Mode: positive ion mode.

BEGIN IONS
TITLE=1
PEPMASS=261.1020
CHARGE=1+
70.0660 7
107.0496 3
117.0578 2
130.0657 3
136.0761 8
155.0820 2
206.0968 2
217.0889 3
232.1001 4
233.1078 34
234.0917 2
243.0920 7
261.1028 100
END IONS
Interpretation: Mass differences fit H2O to 243.0920, CO to 233.1078. Formula candidates: C9H17N4O3S+ 0.68; C17H13N2O+ 0.28. The first would be C9H16N4O3S as [M+H]+. Assuming C9H17N4O3S+: assigned ions: 243.0920 C9H15N4O2S+, 233.1078 C8H17N4O2S+, 136.0761 C8H10NO+, 70.0660 C4H8N+. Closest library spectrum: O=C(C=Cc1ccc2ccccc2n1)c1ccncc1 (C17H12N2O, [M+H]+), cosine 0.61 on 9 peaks; too weak to name it. RT = 12.4 min

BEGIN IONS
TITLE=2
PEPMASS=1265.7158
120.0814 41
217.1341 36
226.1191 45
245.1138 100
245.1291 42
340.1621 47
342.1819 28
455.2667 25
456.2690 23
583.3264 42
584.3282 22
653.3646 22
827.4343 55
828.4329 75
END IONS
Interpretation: Fragments with one fitting formula: 120.0814 C8H10N+. Possible markers: 120.0814 (phenylalanine immonium). No formula scored well. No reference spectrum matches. RT = 12.4 min

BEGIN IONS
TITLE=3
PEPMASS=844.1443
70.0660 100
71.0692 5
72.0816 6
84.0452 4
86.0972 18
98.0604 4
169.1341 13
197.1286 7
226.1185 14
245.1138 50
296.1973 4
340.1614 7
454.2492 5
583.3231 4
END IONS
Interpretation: Fragments with one fitting formula: 169.1341 C9H17N2O+, 86.0972 C5H12N+. Possible markers: 86.0972 (leucine or isoleucine immonium). No formula scored well. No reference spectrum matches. RT = 12.4 min

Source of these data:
Sample origin: Pseudomonas baetica
Acquired on: Q Exactive
Preparation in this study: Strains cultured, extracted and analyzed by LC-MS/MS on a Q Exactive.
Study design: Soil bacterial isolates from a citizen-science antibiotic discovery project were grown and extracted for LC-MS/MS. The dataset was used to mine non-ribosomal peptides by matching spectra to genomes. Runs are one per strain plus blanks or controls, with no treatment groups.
Sample: strain: 04-6(1)
Dataset: Tiny Earth JGI strains Batch 1
